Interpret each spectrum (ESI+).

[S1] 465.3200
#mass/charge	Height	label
81.0702	201	C6H9+
95.0856	192	C7H11+
107.0857	193	C8H11+
109.1012	225	C8H13+
308.1124	355
367.2269	528	C24H31O3+
385.2377	740	C24H33O4+
403.2480	999	C24H35O5+
411.2889	164	C27H39O3+
429.3001	175	C27H41O4+
Interpretation: [M+H]+ of C27H44O6; best candidate, uncertain: Ecdysone, CC(C(O)CCC(C)(C)O)C1CCC2(O)C3=CC(=O)C4CC(O)C(O)CC4(C)C3CCC12C. This scan alone may not settle the call. Retention time: 3.4 min.
Chance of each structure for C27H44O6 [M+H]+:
- Ecdysone, CC(C(O)CCC(C)(C)O)C1CCC2(O)C3=CC(=O)C4CC(O)C(O)CC4(C)C3CCC12C, p=64%
- CC(CCC(O)C(C)(C)O)C1CCC2C(=CC3OOCC4=C3CC(O)CC4O)CCCC21C, p=5%
- CC(C)(O)CCC(O)C(C)(O)C1CCC2C3=CC(=O)C4CC(O)C(O)CC4(C)C3CCC21C, p=5%
- Ponasterone A, CC(C)CCC(O)C(C)(O)C1CCC2(O)C3=CC(=O)C4CC(O)C(O)CC4(C)C3CCC12C, p=3%
- none of these, p=23%

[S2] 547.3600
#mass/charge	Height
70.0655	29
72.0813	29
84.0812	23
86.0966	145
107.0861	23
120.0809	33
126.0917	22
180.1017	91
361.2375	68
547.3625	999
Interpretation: By mass alone: 120.0809 C8H10N+, 107.0861 C8H11+, 86.0966 C5H12N+, 84.0812 C5H10N+, 72.0813 C4H10N+, 70.0655 C4H8N+. Possible markers: 120.0809 (phenylalanine immonium), 86.0966 (leucine or isoleucine immonium), 84.0812 (lysine or pipecolate immonium). Retention time: 3.4 min.

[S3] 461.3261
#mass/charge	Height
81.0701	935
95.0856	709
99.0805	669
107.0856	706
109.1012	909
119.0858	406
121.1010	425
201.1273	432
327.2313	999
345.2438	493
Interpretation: By mass alone: 121.1010 C9H13+, 119.0858 C9H11+, 109.1012 C8H13+, 107.0856 C8H11+, 95.0856 C7H11+, 81.0701 C6H9+. Retention time: 3.4 min.

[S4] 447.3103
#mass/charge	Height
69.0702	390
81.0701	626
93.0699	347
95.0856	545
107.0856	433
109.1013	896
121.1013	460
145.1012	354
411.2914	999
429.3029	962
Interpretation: Mass differences fit 2 H2O to 411.2914. By mass alone: 145.1012 C11H13+, 121.1013 C9H13+, 109.1013 C8H13+, 107.0856 C8H11+, 95.0856 C7H11+, 93.0699 C7H9+, 81.0701 C6H9+, 69.0702 C5H9+. Retention time: 3.4 min.

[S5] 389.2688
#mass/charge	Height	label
95.0856	206	C7H11+
157.1014	219	C12H13+
159.1171	297	C12H15+
187.1482	227	C14H19+
335.2365	292	C24H31O+
353.2478	999	C24H33O2+
354.2514	309
371.2584	852	C24H35O3+
372.2623	247
389.2692	295	precursor
Interpretation: Likely CC(CCC(=O)O)C1CCC2C3C(O)C(O)C4CC(O)CCC4(C)C3CC(O)C12C or a close isomer (C24H40O6, [M+H-2H2O]+). Likely class: Steroids and steroid derivatives. Retention time: 3.5 min.
Chance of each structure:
- 3beta,7alpha,12alpha-Trihydroxychol-5-en-24-oic Acid, CC(CCC(=O)O)C1CCC2C3C(O)C=C4CC(O)CCC4(C)C3CC(O)C12C as [M+H-H2O]+, p=11%
- CC(CCC(=O)O)C1CCC2C3C(O)C(O)C4CC(O)CCC4(C)C3CC(O)C12C as [M+H-2H2O]+, p=5%
- CC(CCC(=O)O)C1CCC2C3C(=O)C(O)C4CC(O)CCC4(C)C3CCC12C as [M+H-H2O]+, p=4%
- none of these, p=80%

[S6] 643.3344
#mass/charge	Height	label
70.0656	156	C4H8N+
72.0812	87	C4H10N+
86.0965	365	C5H12N+
120.0808	142	C8H10N+
126.0915	195	C7H12NO+
180.1016	499	C10H14NO2+
303.1698	999	C17H23N2O3+
304.1731	240
500.2372	152	C26H34N3O7+
518.2503	160
Interpretation: Ion C33H47N4O9+, likely [M+H]+ of C33H46N4O9; structure open. Retention time: 3.5 min.

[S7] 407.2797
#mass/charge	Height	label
159.1170	247	C12H15+
335.2366	277	C24H31O+
352.2357	331
353.2476	999	C24H33O2+
354.2506	253
370.2461	247
371.2580	754	C24H35O3+
372.2608	222
388.2565	265
389.2685	321	C24H37O4+
Interpretation: Tentatively CC(CCC(=O)O)C1CCC2C3C(=O)C(O)C4CC(O)CCC4(C)C3CCC12C or a related isomer (C24H38O5, [M+H]+). Likely class: Steroids and steroid derivatives. Retention time: 3.5 min.
Chance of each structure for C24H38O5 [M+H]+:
- CC(CCC(=O)O)C1CCC2C3C(=CC(O)C12C)C1(C)CCC(O)CC1CC3O, p=6%
- CC(CCC(=O)O)C1CCC2C3C(=O)C(O)C4CC(O)CCC4(C)C3CCC12C, p=5%
- 3alpha,12beta-Dihydroxy-11-oxo-5beta-cholan-24-oic Acid, CC(CCC(=O)O)C1CCC2C3CCC4CC(O)CCC4(C)C3C(=O)C(O)C12C, p=4%
- none of these, p=85%

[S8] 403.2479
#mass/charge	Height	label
93.0700	69	C7H9+
135.0804	70	C9H11O+
273.1478	119	C17H21O3+
339.2319	75	C23H31O2+
349.2166	151	C24H29O2+
367.2269	432	C24H31O3+
368.2306	116
385.2375	452	C24H33O4+
386.2407	131
403.2480	999	precursor
Interpretation: The ion is C24H35O5+. This scan alone may not settle the call. Retention time: 3.5 min.

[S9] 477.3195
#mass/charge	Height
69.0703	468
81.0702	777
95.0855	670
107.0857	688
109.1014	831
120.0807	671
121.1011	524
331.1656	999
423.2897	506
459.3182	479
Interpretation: Mass differences fit 3 H2O to 423.2897. By mass alone: 121.1011 C9H13+, 120.0807 C8H10N+, 109.1014 C8H13+, 107.0857 C8H11+, 95.0855 C7H11+, 81.0702 C6H9+, 69.0703 C5H9+. Possible markers: 120.0807 (phenylalanine immonium). Retention time: 3.5 min.

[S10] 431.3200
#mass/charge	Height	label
81.0701	706	C6H9+
95.0856	693	C7H11+
107.0856	541	C8H11+
109.1012	812	C8H13+
121.1011	465	C9H13+
147.1169	633	C11H15+
159.1169	435	C12H15+
165.1276	477	C11H17O+
395.3007	504
413.3091	999
Interpretation: The ion is C27H43O4+. Likely class: Steroids and steroid derivatives. Retention time: 3.6 min.

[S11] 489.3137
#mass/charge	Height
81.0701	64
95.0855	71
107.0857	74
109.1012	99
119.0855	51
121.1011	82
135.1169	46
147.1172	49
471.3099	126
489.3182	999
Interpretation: By mass alone: 147.1172 C11H15+, 135.1169 C10H15+, 121.1011 C9H13+, 119.0855 C9H11+, 109.1012 C8H13+, 107.0857 C8H11+, 95.0855 C7H11+, 81.0701 C6H9+. Retention time: 3.8 min.

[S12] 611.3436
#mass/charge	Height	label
108.0807	142	C7H10N+
126.0914	50	C7H12NO+
150.0914	350	C9H12NO+
168.1019	999	C9H14NO2+
169.1055	84
180.1019	87	C10H14NO2+
233.1649	33
275.1751	189	C16H23N2O2+
293.1854	530	C16H25N2O3+
294.1886	87
Interpretation: Tentative composition C33H47N4O7+. Likely class: Tetrapyrroles and derivatives. Retention time: 3.9 min.

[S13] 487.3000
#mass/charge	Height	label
81.0701	81	C6H9+
93.0699	86	C7H9+
95.0855	78	C7H11+
107.0859	95	C8H11+
109.1013	129	C8H13+
121.1012	79	C9H13+
133.1010	66	C10H13+
159.1164	72	C12H15+
469.2898	110	C27H42NaO5+
487.3013	999	precursor
Interpretation: Ion C27H44NaO6+, likely [M+Na]+ of C27H44O6; structure open. This scan alone may not settle the call. Retention time: 4.0 min.
Chance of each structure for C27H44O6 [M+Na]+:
- Ecdysone, CC(C(O)CCC(C)(C)O)C1CCC2(O)C3=CC(=O)C4CC(O)C(O)CC4(C)C3CCC12C, p=11%
- CC(C)(O)CCC(O)C(C)(O)C1CCC2C3=CC(=O)C4CC(O)C(O)CC4(C)C3CCC21C, p=8%
- Ponasterone A, CC(C)CCC(O)C(C)(O)C1CCC2(O)C3=CC(=O)C4CC(O)C(O)CC4(C)C3CCC12C, p=4%
- Alliogenin, CC1CCC2(OC1)OC1CC3C4CC(O)C5(O)CC(O)C(O)CC5(C)C4CCC3(C)C1C2C, p=3%
- none of these, p=74%

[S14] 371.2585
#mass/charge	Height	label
95.0856	165	C7H11+
157.1013	182	C12H13+
159.1169	181	C12H15+
211.1481	216	C16H19+
229.1590	163	C16H21O+
331.1902	182
335.2369	536	C24H31O+
353.2477	999	C24H33O2+
354.2513	317
371.2581	642	precursor
Interpretation: Ion C24H35O3+, likely [M+H-2H2O]+ of C24H38O5; structure open. Likely class: Steroids and steroid derivatives. Retention time: 4.0 min.
Chance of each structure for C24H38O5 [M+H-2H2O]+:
- CC(CCC(=O)O)C1CCC2C3C(=CC(O)C12C)C1(C)CCC(O)CC1CC3O, p=12%
- CC(CCC(=O)O)C1CCC2C3C(=O)C(O)C4CC(O)CCC4(C)C3CCC12C, p=10%
- CC(CCC(=O)O)C1CCC2C3C(O)C=C4CC(O)CCC4(C)C3C(O)CC12C, p=3%
- none of these, p=75%

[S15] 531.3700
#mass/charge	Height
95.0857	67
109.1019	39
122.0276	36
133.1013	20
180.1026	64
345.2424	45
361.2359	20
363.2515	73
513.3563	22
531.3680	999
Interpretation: By mass alone: 133.1013 C10H13+, 109.1019 C8H13+, 95.0857 C7H11+. Retention time: 4.0 min.

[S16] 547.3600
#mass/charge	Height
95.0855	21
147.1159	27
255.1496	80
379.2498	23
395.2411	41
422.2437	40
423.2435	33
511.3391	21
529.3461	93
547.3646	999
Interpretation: Mass differences fit 2 H2O to 511.3391. By mass alone: 95.0855 C7H11+. Retention time: 4.2 min.

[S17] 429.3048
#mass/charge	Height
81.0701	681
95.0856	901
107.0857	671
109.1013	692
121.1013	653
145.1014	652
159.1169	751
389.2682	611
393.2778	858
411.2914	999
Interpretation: By mass alone: 159.1169 C12H15+, 145.1014 C11H13+, 121.1013 C9H13+, 109.1013 C8H13+, 107.0857 C8H11+, 95.0856 C7H11+, 81.0701 C6H9+. Retention time: 4.2 min.

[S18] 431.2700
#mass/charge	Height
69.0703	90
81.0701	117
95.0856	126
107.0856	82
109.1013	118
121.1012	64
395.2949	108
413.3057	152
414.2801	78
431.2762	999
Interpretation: Mass differences fit HCl to 395.2949. By mass alone: 121.1012 C9H13+, 109.1013 C8H13+, 107.0856 C8H11+, 95.0856 C7H11+, 81.0701 C6H9+, 69.0703 C5H9+. Retention time: 4.3 min.

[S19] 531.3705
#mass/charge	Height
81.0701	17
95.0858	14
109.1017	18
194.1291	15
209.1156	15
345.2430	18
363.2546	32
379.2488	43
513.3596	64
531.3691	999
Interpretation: Mass differences fit H2O to 513.3596. By mass alone: 109.1017 C8H13+, 95.0858 C7H11+, 81.0701 C6H9+. Candidate ion formulas, none certain: C33H47N4O2+ 0.18. Retention time: 4.4 min.

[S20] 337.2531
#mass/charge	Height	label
81.0701	82	C6H9+
95.0855	104	C7H11+
145.1010	86	C11H13+
159.1171	283	C12H15+
173.1328	86	C13H17+
223.1484	124	C17H19+
250.0361	102
291.0614	142
319.2421	233	C24H31+
337.2534	999	precursor
Interpretation: Tentative composition C24H33O+. This scan alone may not settle the call. Retention time: 4.6 min.

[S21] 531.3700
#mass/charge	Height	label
107.0857	35	C8H11+
345.2407	43	C22H33O3+
347.2560	35	C22H35O3+
379.2453	35
445.2039	19
495.3466	93	C32H47O4+
496.3474	31
513.3563	191	C32H49O5+
514.3565	55
531.3698	999	precursor
Interpretation: Tentative composition C32H51O6+. Another ion of the same compound would help confirm this. Retention time: 4.6 min.

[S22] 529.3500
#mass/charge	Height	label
105.0336	116	C7H5O+
361.2325	39	C20H34NaO4+
377.2311	47
411.2018	58
429.2108	97
447.2160	48
465.2173	46
511.3390	145	C30H48NaO5+
512.3425	44
529.3527	999	precursor
Interpretation: Tentative composition C30H50NaO6+. Retention time: 4.6 min.

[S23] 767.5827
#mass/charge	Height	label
81.0701	66	C6H9+
109.1012	66	C8H13+
135.1167	134	C10H15+
147.1168	98	C11H15+
149.1325	66	C11H17+
161.1323	90	C12H17+
175.1482	73	C13H19+
339.2684	181	C24H35O+
357.2791	999	C24H37O2+
358.2823	247
Interpretation: Tentatively CC(CCC(=O)OC1CCC2(C)C(CCC3C2CC(O)C2(C)C(C(C)CCC(=O)O)CCC32)C1)C1CCC2C3CCC4CC(O)CCC4(C)C3CC(O)C12C or a related isomer (C48H78O7, [M+H]+). Likely class: Steroids and steroid derivatives. Retention time: 4.7 min.

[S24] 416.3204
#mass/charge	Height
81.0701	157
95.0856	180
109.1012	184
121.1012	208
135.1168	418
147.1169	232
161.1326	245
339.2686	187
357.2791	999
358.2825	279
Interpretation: By mass alone: 161.1326 C12H17+, 147.1169 C11H15+, 135.1168 C10H15+, 121.1012 C9H13+, 109.1012 C8H13+, 95.0856 C7H11+, 81.0701 C6H9+. Retention time: 4.7 min.

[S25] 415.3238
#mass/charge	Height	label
81.0700	818	C6H9+
95.0856	999	C7H11+
109.1013	842	C8H13+
119.0856	753	C9H11+
121.1012	589	C9H13+
145.1012	703	C11H13+
159.1168	641	C12H15+
251.1793	752
381.3157	818
399.3291	658
Interpretation: The ion is C27H43O3+. This scan alone may not settle the call. Retention time: 4.9 min.

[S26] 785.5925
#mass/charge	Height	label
81.0701	54	C6H9+
135.1168	78	C10H15+
161.1325	56	C12H17+
195.1380	63	C12H19O2+
215.1796	90	C16H23+
221.1538	54	C14H21O2+
321.2573	58	C24H33+
339.2684	133	C24H35O+
357.2791	999	C24H37O2+
358.2824	234
Interpretation: The ion is C48H81O8+. This scan alone may not settle the call. Retention time: 4.9 min.
Chance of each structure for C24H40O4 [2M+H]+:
- Hyodeoxycholic acid, CC(CCC(=O)O)C1CCC2C3CC(O)C4CC(O)CCC4(C)C3CCC12C, p=30%
- ChenoDeoxyCholic acid, CC(CCC(=O)O)C1CCC2C3C(O)CC4CC(O)CCC4(C)C3CCC12C, p=11%
- CC(CCC(=O)O)C1CCC2C3CCC4CC(O)CCC4(C)C3C(O)CC12C, p=3%
- none of these, p=56%

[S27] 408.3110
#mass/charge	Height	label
159.1169	50	C12H15+
213.1638	80	C16H21+
319.2418	95	C24H31+
337.2522	443	C24H33O+
338.2558	131
355.2633	999	C24H35O2+
356.2666	291
373.2738	362	C24H37O3+
374.2772	113
408.3107	91	precursor
Interpretation: Tentatively 7alpha-hydroxy-3-oxo-5beta-cholan-24-oate, CC(CCC(=O)O)C1CCC2C3C(O)CC4CC(=O)CCC4(C)C3CCC12C or a related isomer (C24H38O4, [M+NH4]+). Likely class: Steroids and steroid derivatives. Retention time: 5.0 min.
Chance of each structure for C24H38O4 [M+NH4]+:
- Apocholic acid, CC(CCC(=O)O)C1CCC2=C3CCC4CC(O)CCC4(C)C3CC(O)C21C, p=30%
- 7alpha-hydroxy-3-oxo-5beta-cholan-24-oate, CC(CCC(=O)O)C1CCC2C3C(O)CC4CC(=O)CCC4(C)C3CCC12C, p=12%
- none of these, p=58%

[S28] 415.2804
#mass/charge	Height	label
95.0856	50	C7H11+
107.0855	53	C8H11+
135.1168	58	C10H15+
147.1169	61	C11H15+
337.2522	53
355.2632	128
356.2669	50
357.2790	374
397.3107	56
415.2813	999	precursor
Interpretation: Likely ChenoDeoxyCholic acid, CC(CCC(=O)O)C1CCC2C3C(O)CC4CC(O)CCC4(C)C3CCC12C or a close isomer (C24H40O4, [M+Na]+). Likely class: Steroids and steroid derivatives. Retention time: 5.0 min.
Chance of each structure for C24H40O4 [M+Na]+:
- Deoxycholic acid, CC(CCC(=O)O)C1CCC2C3CCC4CC(O)CCC4(C)C3CC(O)C12C, p=30%
- CC(CCC(=O)O)C1CCC2C3CCC4CC(O)CCC4(C)C3C(O)CC12C, p=7%
- ChenoDeoxyCholic acid, CC(CCC(=O)O)C1CCC2C3C(O)CC4CC(O)CCC4(C)C3CCC12C, p=7%
- none of these, p=56%

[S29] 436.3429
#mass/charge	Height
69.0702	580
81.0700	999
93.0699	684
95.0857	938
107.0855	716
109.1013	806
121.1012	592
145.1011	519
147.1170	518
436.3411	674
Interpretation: Candidate ion formulas, none certain: C26H46NO4+ 0.82. Top candidate: [M+H]+ of C26H45NO4. Assuming C26H46NO4+: assigned ions: 147.1170 C11H15+, 145.1011 C11H13+, 121.1012 C9H13+, 109.1013 C8H13+, 107.0855 C8H11+, 95.0857 C7H11+, 93.0699 C7H9+, 81.0700 C6H9+, 69.0702 C5H9+. Retention time: 5.0 min.

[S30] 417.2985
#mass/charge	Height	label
81.0701	111	C6H9+
95.0855	106	C7H11+
149.0962	70	C10H13O+
151.0755	69	C9H11O2+
165.0911	999	C10H13O2+
166.0943	101
191.1066	82	C12H15O2+
205.1223	197	C13H17O2+
399.2494	93
417.2966	85	precursor
Interpretation: Ion C26H41O4+, likely [M+H]+ of C26H40O4; structure open. Retention time: 5.0 min.

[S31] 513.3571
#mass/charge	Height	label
81.0700	50	C6H9+
95.0855	46	C7H11+
109.1012	74	C8H13+
329.2462	40	C22H33O2+
345.2388	51
361.2359	56	C22H33O4+
477.3332	60	C32H45O3+
495.3453	141	C32H47O4+
496.3497	37
513.3567	999	precursor
Interpretation: Tentative composition C32H49O5+. This scan alone may not settle the call. Retention time: 5.1 min.
Chance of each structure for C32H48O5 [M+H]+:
- AKBA, CC(=O)OC1CCC2(C)C(CCC3(C)C2C(=O)C=C2C4C(C)C(C)CCC4(C)CCC23C)C1(C)C(=O)O, p=25%
- none of these, p=75%

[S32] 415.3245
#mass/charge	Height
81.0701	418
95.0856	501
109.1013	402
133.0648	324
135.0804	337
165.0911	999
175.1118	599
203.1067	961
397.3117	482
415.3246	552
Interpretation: Candidate ion formulas, none certain: C24H47O3S+ 0.61. Assuming C24H47O3S+: peaks explained: 397.3117 C24H45O2S+, 175.1118 C12H15O+, 165.0911 C10H13O2+, 135.0804 C9H11O+, 133.0648 C9H9O+, 109.1013 C8H13+, 95.0856 C7H11+, 81.0701 C6H9+. Retention time: 5.1 min.

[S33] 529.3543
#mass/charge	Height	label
57.0704	89	C4H9+
71.0857	100	C5H11+
81.0701	95	C6H9+
85.1015	104	C6H13+
89.0598	309
95.0857	75	C7H11+
109.1013	81	C8H13+
133.0859	148
511.3445	108
529.3536	999	precursor
Interpretation: Tentative composition C30H50NaO6+. This scan alone may not settle the call. Retention time: 5.1 min.

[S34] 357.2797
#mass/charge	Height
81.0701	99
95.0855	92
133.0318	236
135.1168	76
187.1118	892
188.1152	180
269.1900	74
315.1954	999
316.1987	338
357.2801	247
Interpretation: Tentative composition C24H37O2+. Much of the strong signal is not assigned to this ion. Retention time: 5.1 min.

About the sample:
Species: Rattus norvegicus
Acquired on: Q Exactive
Material: feces
Project: ONR RatStudy
Accession: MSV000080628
